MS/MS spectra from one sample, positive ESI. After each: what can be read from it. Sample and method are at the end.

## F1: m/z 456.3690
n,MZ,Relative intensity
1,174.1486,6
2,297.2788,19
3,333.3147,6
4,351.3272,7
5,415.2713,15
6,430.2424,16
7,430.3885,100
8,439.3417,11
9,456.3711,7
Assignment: Precursor loses NH3 to 439.3417. Best ion formula, uncertain: C26H50NO5+. This scan alone may not settle the call. Some main peaks are unassigned, so the spectrum may be mixed. RT = 4.1 min

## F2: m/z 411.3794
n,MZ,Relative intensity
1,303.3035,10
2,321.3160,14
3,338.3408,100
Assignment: Best ion formula, uncertain: C26H51O3+. This scan alone may not settle the call. Some main peaks are unassigned, so the spectrum may be mixed. RT = 4.6 min

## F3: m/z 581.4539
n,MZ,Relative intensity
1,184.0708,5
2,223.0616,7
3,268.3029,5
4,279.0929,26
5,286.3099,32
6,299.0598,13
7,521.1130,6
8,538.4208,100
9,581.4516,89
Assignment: Best ion formula, uncertain: C36H62NaO4+. This ion alone may not settle the call. Some main peaks are unassigned, so the spectrum may be mixed. RT = 4.0 min

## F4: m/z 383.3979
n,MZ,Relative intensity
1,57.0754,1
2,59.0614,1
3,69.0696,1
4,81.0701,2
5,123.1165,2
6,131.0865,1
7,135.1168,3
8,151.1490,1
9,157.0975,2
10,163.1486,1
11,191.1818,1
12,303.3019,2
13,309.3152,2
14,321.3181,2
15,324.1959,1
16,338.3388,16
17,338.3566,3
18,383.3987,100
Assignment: Precursor loses C2H7N to 338.3388. Best ion formula, uncertain: C24H51N2O+. This scan alone may not settle the call. RT = 4.7 min

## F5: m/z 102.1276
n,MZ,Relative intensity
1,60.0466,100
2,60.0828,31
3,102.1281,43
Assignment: Best ion formula, uncertain: C6H16N+. Some main peaks are unassigned, so the spectrum may be mixed. RT = 4.5 min

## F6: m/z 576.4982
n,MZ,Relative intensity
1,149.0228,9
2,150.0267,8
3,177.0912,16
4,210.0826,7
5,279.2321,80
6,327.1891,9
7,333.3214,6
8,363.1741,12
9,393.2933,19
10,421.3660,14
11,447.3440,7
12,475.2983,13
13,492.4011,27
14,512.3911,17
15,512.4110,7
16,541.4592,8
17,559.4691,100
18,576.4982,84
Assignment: Fragments: 559.4691 C36H63O4+, 492.4011 C30H54NO4+, 421.3660 C27H49O3+, 279.2321 C18H31O2+, 177.0912 C11H13O2+, 149.0228 C8H5O3+. Best ion formula, uncertain: C36H66NO4+. (p = 0.83). RT = 3.9 min

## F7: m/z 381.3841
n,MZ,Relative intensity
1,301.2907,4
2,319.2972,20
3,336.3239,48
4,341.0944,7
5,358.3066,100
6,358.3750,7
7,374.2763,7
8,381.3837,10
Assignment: The ion is C24H49N2O+. This scan alone may not settle the call. Some main peaks are unassigned, so the spectrum may be mixed. RT = 3.9 min

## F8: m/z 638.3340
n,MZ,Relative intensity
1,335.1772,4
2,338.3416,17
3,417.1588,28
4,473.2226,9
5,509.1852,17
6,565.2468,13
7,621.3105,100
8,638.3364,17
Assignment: Precursor loses NH3 to 621.3105. Best ion formula, uncertain: C33H54NO7P2+. This ion alone may not settle the call. (p = 0.71). RT = 4.6 min

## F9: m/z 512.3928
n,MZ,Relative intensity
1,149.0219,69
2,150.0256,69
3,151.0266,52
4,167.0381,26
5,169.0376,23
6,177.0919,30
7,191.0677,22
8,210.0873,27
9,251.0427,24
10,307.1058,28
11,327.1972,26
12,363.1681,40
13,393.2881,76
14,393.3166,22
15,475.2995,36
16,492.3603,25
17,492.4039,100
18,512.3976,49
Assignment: Best ion formula, uncertain: C29H54NO6+. This scan alone may not settle the call. RT = 3.9 min

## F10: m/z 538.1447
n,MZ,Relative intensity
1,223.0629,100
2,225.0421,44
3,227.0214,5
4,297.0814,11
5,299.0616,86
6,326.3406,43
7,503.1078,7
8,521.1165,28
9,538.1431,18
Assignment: Reads as siloxane background ion. (p = 0.95). RT = 4.4 min

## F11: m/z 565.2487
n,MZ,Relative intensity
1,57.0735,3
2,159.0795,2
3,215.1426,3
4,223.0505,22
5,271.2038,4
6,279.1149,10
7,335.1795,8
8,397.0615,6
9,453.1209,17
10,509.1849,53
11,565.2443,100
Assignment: Precursor loses C4H8 to 509.1849. Peaks explained: 509.1849 C25H35O7P2+, 453.1209 C21H27O7P2+, 335.1795 C26H23+. Best ion formula, uncertain: C29H43O7P2+. (p = 0.58). RT = 4.7 min

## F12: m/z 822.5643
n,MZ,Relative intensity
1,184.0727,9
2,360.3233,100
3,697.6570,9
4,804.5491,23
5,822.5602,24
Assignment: Likely the lipid PC 38:6;O (C46H80NO9P, [M+H]+). This scan alone may not settle the call. (p = 0.79). RT = 4.6 min

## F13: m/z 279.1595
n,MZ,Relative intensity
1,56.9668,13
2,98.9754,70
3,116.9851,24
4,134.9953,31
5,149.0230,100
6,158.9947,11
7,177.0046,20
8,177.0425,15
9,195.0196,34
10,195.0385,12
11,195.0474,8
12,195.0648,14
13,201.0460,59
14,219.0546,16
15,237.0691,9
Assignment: Peaks explained: 195.0648 C10H11O4+, 149.0230 C8H5O3+. Likely formula C16H22O4 ([M+H]+, ion C16H23O4+). Some main peaks are unassigned, so the spectrum may be mixed. RT = 3.9 min

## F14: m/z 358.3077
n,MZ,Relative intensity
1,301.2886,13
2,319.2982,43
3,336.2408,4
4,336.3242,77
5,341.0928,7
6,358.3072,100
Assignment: The ion is C22H41NNaO+. This ion alone may not settle the call. RT = 3.9 min

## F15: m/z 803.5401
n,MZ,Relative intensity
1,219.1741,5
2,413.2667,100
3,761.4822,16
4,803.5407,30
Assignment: Best ion formula, uncertain: C48H76NaO8+. Likely class: Steroids and steroid derivatives. (p = 0.68). RT = 4.2 min

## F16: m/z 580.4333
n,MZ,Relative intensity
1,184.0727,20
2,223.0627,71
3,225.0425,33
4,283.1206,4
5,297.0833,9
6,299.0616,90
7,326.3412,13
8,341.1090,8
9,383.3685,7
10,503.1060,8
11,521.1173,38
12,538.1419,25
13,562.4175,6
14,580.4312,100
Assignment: Fragment formulas: 326.3412 C21H44NO+, 184.0727 C5H15NO4P+. Best ion formula, uncertain: C30H63NO7P+. RT = 4.4 min

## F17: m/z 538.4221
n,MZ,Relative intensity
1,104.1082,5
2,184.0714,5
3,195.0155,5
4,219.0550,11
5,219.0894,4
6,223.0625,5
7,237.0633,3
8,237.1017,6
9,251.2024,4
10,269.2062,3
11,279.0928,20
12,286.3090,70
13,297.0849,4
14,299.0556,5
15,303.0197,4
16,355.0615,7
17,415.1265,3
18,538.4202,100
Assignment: Best ion formula, uncertain: C28H61NO6P+. (p = 0.55). RT = 4.0 min.
Ranked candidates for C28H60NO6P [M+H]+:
CCCCCCCCCCCCCCCCCCOCC(COP(=O)([O-])OCC[N+](C)(C)C)OCC (0.14)
none of these (0.86)

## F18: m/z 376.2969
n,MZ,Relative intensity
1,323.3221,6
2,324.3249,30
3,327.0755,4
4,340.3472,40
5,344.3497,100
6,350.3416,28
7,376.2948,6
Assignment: The ion is C22H43KNO+. This ion alone may not settle the call. Some main peaks are unassigned, so the spectrum may be mixed. RT = 4.5 min

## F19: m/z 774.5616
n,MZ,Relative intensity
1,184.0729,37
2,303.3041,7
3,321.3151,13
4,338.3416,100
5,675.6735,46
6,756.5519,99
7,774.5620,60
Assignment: Precursor loses H2O to 756.5519. A weak lead: PC 34:2;O, C42H80NO9P, [M+H]+. This scan alone may not settle the call. (p = 0.69). RT = 4.5 min

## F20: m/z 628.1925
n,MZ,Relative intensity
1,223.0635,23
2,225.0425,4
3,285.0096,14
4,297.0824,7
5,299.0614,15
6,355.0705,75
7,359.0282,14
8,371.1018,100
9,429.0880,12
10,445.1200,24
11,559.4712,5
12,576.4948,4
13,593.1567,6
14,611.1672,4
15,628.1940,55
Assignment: Reads as siloxane background ion. (p = 0.95). RT = 3.9 min

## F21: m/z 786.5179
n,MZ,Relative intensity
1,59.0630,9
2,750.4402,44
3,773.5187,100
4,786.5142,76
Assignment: Best ion formula, uncertain: C46H68N5O6+. This ion alone may not settle the call. Some main peaks are unassigned, so the spectrum may be mixed. RT = 4.2 min

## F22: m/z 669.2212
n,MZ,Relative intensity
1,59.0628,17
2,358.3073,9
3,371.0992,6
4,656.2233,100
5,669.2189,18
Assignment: Reads as siloxane background ion. This scan alone may not settle the call. (p = 0.93). RT = 3.9 min

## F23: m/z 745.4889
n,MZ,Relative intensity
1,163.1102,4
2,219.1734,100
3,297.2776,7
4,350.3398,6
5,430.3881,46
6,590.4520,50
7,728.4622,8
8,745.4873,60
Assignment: Candidate ion formulas, none certain: C44H65N4O6+ 0.12. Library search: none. RT = 4.3 min

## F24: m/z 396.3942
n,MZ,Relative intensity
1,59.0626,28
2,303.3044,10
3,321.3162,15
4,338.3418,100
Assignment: Candidate ion formulas, none certain: C24H50N3O+ 0.31. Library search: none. RT = 4.6 min

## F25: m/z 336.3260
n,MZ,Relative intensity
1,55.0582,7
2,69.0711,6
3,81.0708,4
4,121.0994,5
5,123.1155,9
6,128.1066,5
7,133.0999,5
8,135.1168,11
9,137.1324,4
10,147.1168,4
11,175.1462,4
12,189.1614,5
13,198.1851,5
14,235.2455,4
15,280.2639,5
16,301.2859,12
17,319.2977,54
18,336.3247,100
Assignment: The ion is C22H42NO+. This scan alone may not settle the call. (p = 0.91). RT = 3.9 min

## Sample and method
Run type: pooled QC
Dataset: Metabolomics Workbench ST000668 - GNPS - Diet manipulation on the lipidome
Tags: Metabolomics Workbench, ST000668, MS analysis
MassIVE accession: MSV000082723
